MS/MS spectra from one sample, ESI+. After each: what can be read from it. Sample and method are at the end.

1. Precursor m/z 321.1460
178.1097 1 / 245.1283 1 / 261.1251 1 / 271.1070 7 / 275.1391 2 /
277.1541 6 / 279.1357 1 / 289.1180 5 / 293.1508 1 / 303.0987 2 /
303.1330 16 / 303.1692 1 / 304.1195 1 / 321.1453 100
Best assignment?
Ion formula probably C19H22NaO3+. May be an in-source fragment. Elutes at 3.0 min.

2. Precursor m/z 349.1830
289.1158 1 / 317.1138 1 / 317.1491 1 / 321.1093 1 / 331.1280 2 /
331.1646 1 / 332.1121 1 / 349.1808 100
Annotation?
Ion formula C14H30NaO8+; adduct and structure open. This ion alone may not settle the call. Elutes at 3.1 min.

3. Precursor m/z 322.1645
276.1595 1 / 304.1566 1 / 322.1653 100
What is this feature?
Ion formula C17H24NO5+; adduct and structure open. A better scan would help confirm this. Elutes at 3.0 min.

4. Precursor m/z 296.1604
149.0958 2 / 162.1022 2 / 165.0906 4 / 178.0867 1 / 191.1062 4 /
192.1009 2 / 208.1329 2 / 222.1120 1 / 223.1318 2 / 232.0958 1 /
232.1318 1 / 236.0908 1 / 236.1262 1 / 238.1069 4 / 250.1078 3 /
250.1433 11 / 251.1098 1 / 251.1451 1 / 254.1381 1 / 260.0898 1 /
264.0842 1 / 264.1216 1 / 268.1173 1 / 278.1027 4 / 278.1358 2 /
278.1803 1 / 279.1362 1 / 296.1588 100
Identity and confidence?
Ion formula probably C14H22N3O4+. Estimated probability 0.65. Elutes at 2.9 min.
Fragment ions: 296.1588 C14H22N3O4+ (precursor) | 254.1381 C13H20NO4+ (loss of CH2N2) | 238.1069 C12H16NO4+ (loss of C2H6N2) | 236.1262 C13H18NO3+ (loss of CH4N2O) | 236.0908 C12H14NO4+ (loss of C2H8N2) | 232.0958 C13H14NO3+ (loss of CH8N2O) | 223.1318 C13H19O3+ (loss of CH3N3O) | 222.1120 C12H16NO3+ (loss of C2H6N2O) | 208.1329 C12H18NO2+ (loss of C2H4N2O2) | 192.1009 C11H14NO2+ | 191.1062 C12H15O2+ | 165.0906 C10H13O2+ | 162.1022 C9H12N3+ | 149.0958 C10H13O+

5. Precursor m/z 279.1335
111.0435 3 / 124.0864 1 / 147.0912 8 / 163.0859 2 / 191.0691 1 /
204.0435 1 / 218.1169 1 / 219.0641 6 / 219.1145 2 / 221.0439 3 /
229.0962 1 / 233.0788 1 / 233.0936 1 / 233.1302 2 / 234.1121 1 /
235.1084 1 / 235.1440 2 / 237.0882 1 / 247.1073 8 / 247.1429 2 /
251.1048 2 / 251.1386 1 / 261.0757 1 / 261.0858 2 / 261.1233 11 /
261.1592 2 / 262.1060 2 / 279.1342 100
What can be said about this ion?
C14H19N2O4+; most likely C14H18N2O4 as [M+H]+. No structure assigned. Estimated probability 0.76. Elutes at 2.9 min.
Fragment ions: 279.1342 C14H19N2O4+ (precursor) | 262.1060 C14H16NO4+ (loss of NH3) | 251.1386 C13H19N2O3+ (loss of CO) | 247.1073 C13H15N2O3+ (loss of CH4O) | 235.1440 C13H19N2O2+ (loss of CO2) | 234.1121 C13H16NO3+ (loss of CH3NO) | 229.0962 C13H13N2O2+ (loss of CH6O2) | 219.0641 C12H11O4+ (loss of C2H8N2) | 218.1169 C13H16NO2+ (loss of CH3NO2) | 191.0691 C11H11O3+ (loss of C3H8N2O) | 163.0859 C9H11N2O+ | 147.0912 C9H11N2+ | 111.0435 C6H7O2+
Candidates for C14H18N2O4 [M+H]+, with the chance of each: alpha-ribazole, Cc1cc2ncn(C3OC(CO)C(O)C3O)c2cc1C: 0.26 | none of these: 0.74

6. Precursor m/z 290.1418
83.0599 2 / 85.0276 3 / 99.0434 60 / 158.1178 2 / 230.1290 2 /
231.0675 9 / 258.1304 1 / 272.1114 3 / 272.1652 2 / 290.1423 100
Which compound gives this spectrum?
Ion formula C13H24NO4S+; adduct and structure open. A better scan would help confirm this. Estimated probability 0.93. Elutes at 3.2 min.
Fragment ions: 290.1423 C13H24NO4S+ (precursor) | 231.0675 C10H15O4S+ (loss of C3H9N) | 99.0434 C5H7O2+ | 85.0276 C4H5O2+

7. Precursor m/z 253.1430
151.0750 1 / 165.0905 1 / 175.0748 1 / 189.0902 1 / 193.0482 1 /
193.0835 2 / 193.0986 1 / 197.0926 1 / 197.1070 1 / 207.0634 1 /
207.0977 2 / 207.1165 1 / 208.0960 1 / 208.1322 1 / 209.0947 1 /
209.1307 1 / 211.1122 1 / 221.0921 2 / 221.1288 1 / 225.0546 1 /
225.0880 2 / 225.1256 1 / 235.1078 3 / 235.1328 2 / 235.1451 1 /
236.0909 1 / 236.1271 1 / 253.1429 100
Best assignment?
C14H21O4+; most likely C14H20O4 as [M+H]+. No structure assigned. Elutes at 3.2 min.

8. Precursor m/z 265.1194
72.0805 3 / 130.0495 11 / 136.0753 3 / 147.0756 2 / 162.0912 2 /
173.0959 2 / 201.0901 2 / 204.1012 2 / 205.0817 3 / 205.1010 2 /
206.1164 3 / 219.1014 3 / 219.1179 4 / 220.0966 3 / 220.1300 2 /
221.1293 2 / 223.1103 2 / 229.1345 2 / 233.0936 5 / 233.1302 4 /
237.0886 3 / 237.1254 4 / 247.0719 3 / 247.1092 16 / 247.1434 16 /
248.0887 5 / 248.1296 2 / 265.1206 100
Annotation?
Losses from the precursor: H2O to 247.1092, CH4O to 233.0936, CO2 to 221.1293, CH3NO to 220.0966. Fragments with one fitting formula: 147.0756 C5H11N2O3+, 136.0753 C8H10NO+, 130.0495 C5H8NO3+, 72.0805 C4H10N+. Elutes at 3.0 min.

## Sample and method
Source given for the study: environmental samples
MS platform: LTQ Orbitrap Elite
Method: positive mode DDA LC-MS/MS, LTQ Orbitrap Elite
Extract: PPL solid-phase extraction
Setting: coastal pier, diel sampling
Material: seawater dissolved organic matter
Data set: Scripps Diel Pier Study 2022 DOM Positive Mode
